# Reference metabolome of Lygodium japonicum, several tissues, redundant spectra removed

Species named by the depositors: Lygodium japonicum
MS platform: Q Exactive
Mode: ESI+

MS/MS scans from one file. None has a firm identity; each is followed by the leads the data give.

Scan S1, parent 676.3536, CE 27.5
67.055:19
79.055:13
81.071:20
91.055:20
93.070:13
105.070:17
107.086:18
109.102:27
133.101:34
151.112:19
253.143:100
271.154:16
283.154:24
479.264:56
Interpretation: Tentative composition C32H54NO14+.
Peak formulas, by exact mass: 67.055 C5H7+; 79.055 C6H7+; 81.071 C6H9+; 91.055 C7H7+; 93.070 C7H9+; 105.070 C8H9+; 107.086 C8H11+; 109.102 C8H13+; 133.101 C10H13+; 151.112 C10H15O+; 253.143 C14H21O4+; 271.154 C14H23O5+; 283.154 C15H23O5+; 479.264 C26H39O8+

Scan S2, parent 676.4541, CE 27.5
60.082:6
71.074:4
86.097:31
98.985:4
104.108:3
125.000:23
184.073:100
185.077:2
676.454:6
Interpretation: Tentative composition C35H67NO9P+.
Peak formulas, by exact mass: 60.082 C3H10N+; 86.097 C5H12N+; 125.000 C2H6O4P+; 184.073 C5H15NO4P+; 676.454 precursor

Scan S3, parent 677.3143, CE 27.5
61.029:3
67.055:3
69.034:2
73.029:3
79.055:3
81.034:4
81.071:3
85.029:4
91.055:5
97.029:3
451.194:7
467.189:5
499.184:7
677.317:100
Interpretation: Likely formula C33H50O13 ([M+Na]+, ion C33H50NaO13+).
Peak formulas, by exact mass: 61.029 C2H5O2+; 67.055 C5H7+; 69.034 C4H5O+; 73.029 C3H5O2+; 79.055 C6H7+; 81.034 C5H5O+; 81.071 C6H9+; 85.029 C4H5O2+; 91.055 C7H7+; 97.029 C5H5O2+; 451.194 C21H32NaO9+; 467.189 C21H32NaO10+; 499.184 C23H31O12+; 677.317 precursor

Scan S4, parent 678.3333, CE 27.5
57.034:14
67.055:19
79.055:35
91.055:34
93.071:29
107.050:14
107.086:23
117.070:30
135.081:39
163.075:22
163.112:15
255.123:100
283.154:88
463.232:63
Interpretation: Tentative composition C31H52NO15+.
Peak formulas, by exact mass: 57.034 C3H5O+; 67.055 C5H7+; 79.055 C6H7+; 91.055 C7H7+; 93.071 C7H9+; 107.050 C7H7O+; 107.086 C8H11+; 117.070 C9H9+; 135.081 C9H11O+; 163.075 C10H11O2+; 163.112 C11H15O+; 255.123 C13H19O5+; 283.154 C15H23O5+

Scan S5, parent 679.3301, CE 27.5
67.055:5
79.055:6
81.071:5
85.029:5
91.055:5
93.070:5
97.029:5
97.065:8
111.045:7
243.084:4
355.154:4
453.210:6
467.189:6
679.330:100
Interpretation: Tentative composition C33H52NaO13+.
Peak formulas, by exact mass: 67.055 C5H7+; 79.055 C6H7+; 81.071 C6H9+; 85.029 C4H5O2+; 91.055 C7H7+; 93.070 C7H9+; 97.029 C5H5O2+; 97.065 C6H9O+; 111.045 C6H7O2+; 243.084 C9H16NaO6+; 355.154 C21H23O5+; 453.210 C21H34NaO9+; 467.189 C21H32NaO10+; 679.330 precursor

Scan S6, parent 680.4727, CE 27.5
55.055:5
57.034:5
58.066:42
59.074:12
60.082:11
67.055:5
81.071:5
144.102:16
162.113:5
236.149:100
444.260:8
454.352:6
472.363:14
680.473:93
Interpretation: Tentative composition C38H66NO9+.
Peak formulas, by exact mass: 55.055 C4H7+; 57.034 C3H5O+; 58.066 C3H8N+; 60.082 C3H10N+; 67.055 C5H7+; 81.071 C6H9+; 144.102 C7H14NO2+; 162.113 C7H16NO3+; 236.149 C10H22NO5+; 444.260 C22H38NO8+; 472.363 C26H50NO6+; 680.473 precursor

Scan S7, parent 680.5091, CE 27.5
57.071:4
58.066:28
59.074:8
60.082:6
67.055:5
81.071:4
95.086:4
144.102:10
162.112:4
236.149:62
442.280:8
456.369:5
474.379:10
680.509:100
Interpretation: Small ions: 144.102 C7H14NO2+, 95.086 C7H11+, 81.071 C6H9+. No confident formula. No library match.

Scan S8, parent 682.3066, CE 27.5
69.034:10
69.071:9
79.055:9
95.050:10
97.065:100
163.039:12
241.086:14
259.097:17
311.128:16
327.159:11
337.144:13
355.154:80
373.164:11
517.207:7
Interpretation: Small ions: 97.065 C6H9O+, 95.050 C6H7O+. No confident formula. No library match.
